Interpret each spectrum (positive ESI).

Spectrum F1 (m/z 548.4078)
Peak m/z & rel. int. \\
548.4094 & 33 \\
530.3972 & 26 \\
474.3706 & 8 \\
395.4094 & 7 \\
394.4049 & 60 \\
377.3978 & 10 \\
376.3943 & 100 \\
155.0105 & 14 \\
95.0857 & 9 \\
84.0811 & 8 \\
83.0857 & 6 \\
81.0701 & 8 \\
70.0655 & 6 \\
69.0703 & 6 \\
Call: Likely the lipid LPE O-24:2 (C29H58NO6P, [M+H]+). A better scan would help confirm this. Estimated probability 0.83. Observed at 7.7 min.
Peaks: 548.4094 = C29H59NO6P+ (precursor); 530.3972 = C29H57NO5P+ (H2O lost); 474.3706 = C26H53NO4P+ (C3H6O2 lost); 394.4049 = C26H52NO+ (C3H7O5P lost); 376.3943 = C26H50N+ (C3H9O6P lost); 155.0105 = C3H8O5P+; 95.0857 = C7H11+; 84.0811 = C5H10N+; 83.0857 = C6H11+; 81.0701 = C6H9+; 70.0655 = C4H8N+; 69.0703 = C5H9+

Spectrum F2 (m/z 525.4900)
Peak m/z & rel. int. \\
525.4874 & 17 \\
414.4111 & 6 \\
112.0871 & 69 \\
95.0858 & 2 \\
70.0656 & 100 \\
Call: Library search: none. No formula scored well. Low-mass fragments fit 112.0871 C5H10N3+, 70.0656 C4H8N+. Observed at 7.7 min.

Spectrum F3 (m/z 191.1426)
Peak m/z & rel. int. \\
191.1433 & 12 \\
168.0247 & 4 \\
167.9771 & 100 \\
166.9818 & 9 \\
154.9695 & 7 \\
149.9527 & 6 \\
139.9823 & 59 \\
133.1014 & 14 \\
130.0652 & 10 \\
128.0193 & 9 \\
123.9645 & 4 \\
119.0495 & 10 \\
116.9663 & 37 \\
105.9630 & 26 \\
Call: Ion formula probably C13H19O+. A better scan would help confirm this. Some main peaks are unassigned, so the spectrum may be mixed. Observed at 8.2 min.

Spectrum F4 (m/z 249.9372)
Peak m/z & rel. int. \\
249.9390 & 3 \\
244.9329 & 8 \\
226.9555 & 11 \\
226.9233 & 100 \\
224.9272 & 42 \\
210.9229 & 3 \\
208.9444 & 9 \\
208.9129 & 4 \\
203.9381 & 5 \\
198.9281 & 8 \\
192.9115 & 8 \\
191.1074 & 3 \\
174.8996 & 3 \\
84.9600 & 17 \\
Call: Reads as inorganic or metal-containing ion. Estimated probability 0.80. Observed at 8.0 min.

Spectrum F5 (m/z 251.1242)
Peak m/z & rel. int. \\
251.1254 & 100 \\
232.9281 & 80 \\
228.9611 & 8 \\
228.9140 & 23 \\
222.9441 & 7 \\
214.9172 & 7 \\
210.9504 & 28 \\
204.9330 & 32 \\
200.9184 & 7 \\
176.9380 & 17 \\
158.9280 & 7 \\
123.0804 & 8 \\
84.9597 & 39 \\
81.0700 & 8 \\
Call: Reads as inorganic or metal-containing ion. Estimated probability 0.80. Observed at 8.4 min.

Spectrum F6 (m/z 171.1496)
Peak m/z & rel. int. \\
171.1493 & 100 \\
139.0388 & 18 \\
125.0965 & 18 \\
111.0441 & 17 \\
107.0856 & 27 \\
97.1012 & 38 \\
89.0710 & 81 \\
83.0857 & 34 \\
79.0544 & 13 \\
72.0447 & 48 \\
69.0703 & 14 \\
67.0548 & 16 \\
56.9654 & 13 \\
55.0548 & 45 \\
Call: Ion C9H19N2O+, likely [M+H]+ of C9H18N2O; structure open. Estimated probability 0.83. Observed at 9.0 min.
Peaks: 171.1493 = C9H19N2O+ (precursor); 107.0856 = C8H11+ (CH8N2O lost); 97.1012 = C7H13+ (C2H6N2O lost); 89.0710 = C3H9N2O+ (C6H10 lost); 83.0857 = C6H11+ (C3H8N2O lost); 79.0544 = C6H7+ (C3H12N2O lost); 72.0447 = C3H6NO+ (C6H13N lost); 69.0703 = C5H9+ (C4H10N2O lost); 67.0548 = C5H7+ (C4H12N2O lost); 55.0548 = C4H7+ (C5H12N2O lost)
Ranked candidates for C9H18N2O [M+H]+: 3-Cyclohexyl-1,1-dimethylurea, CN(C)C(=O)NC1CCCCC1 (0.10); not listed (0.90)

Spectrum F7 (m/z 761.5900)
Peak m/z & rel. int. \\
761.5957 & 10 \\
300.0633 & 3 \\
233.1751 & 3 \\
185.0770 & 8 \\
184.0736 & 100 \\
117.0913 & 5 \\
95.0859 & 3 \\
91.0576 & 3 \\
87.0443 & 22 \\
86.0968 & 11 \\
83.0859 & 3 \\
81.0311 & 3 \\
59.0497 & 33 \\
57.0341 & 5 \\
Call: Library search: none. No formula scored well. Low-mass fragments fit 87.0443 C4H7O2+, 86.0968 C5H12N+, 59.0497 C3H7O+. Observed at 7.6 min.

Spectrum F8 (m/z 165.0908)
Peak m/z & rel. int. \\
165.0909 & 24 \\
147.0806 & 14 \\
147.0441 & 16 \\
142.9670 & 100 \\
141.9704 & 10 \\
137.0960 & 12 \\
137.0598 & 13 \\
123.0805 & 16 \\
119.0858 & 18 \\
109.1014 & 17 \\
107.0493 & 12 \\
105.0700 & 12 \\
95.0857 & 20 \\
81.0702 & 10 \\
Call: Composition C10H13O2+; not identified further. Estimated probability 1.00. Observed at 9.0 min.
Peaks: 165.0909 = C10H13O2+ (precursor); 147.0806 = C10H11O+ (H2O lost); 137.0960 = C9H13O+ (CO lost); 137.0598 = C8H9O2+ (C2H4 lost); 119.0858 = C9H11+ (CH2O2 lost); 109.1014 = C8H13+ (C2O2 lost); 107.0493 = C7H7O+ (C3H6O lost); 105.0700 = C8H9+ (C2H4O2 lost); 95.0857 = C7H11+ (C3H2O2 lost); 81.0702 = C6H9+ (C4H4O2 lost)

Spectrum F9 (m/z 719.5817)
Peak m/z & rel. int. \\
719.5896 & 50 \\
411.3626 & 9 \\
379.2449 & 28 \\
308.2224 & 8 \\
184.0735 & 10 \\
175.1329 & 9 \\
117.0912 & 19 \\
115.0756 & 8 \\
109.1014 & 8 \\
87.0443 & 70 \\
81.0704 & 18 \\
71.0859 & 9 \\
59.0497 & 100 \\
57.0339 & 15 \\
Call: Ion formula probably C42H80NaO7+. A better scan would help confirm this. Estimated probability 0.63. Observed at 7.3 min.
Peaks: 379.2449 = C20H36NaO5+; 175.1329 = C9H19O3+; 117.0912 = C6H13O2+; 115.0756 = C6H11O2+; 109.1014 = C8H13+; 87.0443 = C4H7O2+; 81.0704 = C6H9+; 71.0859 = C5H11+; 59.0497 = C3H7O+; 57.0339 = C3H5O+

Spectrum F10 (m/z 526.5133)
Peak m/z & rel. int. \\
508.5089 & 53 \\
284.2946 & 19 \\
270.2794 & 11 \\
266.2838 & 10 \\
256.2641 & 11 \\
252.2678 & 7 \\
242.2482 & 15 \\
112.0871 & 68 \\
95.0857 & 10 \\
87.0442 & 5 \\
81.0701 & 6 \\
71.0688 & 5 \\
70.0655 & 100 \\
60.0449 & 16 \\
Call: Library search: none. No formula scored well. Low-mass fragments fit 112.0871 C5H10N3+, 95.0857 C7H11+, 87.0442 C4H7O2+, 81.0701 C6H9+, 70.0655 C4H8N+, 60.0449 C2H6NO+. Observed at 7.6 min.

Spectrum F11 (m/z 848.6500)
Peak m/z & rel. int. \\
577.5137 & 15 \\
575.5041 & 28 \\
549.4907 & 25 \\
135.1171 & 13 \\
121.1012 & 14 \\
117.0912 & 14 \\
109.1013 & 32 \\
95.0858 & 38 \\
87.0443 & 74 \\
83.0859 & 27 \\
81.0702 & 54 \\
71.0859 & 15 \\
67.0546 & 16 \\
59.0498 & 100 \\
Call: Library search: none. No formula scored well. Low-mass fragments fit 135.1171 C10H15+, 117.0912 C6H13O2+, 109.1013 C8H13+, 95.0858 C7H11+, 87.0443 C4H7O2+, 83.0859 C6H11+, 81.0702 C6H9+, 71.0859 C5H11+, 67.0546 C5H7+, 59.0498 C3H7O+. Observed at 7.4 min.

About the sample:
Organism or sample type: Homo sapiens
Instrument: Q Exactive
Material: feces
Clinical group: healthy
Extract: ethanol-water (9:1)
Method: C18 positive ESI, Q Exactive
Data set: Amerindians UrbanizationGradient
Tags: feces, urine, skin, urban
MassIVE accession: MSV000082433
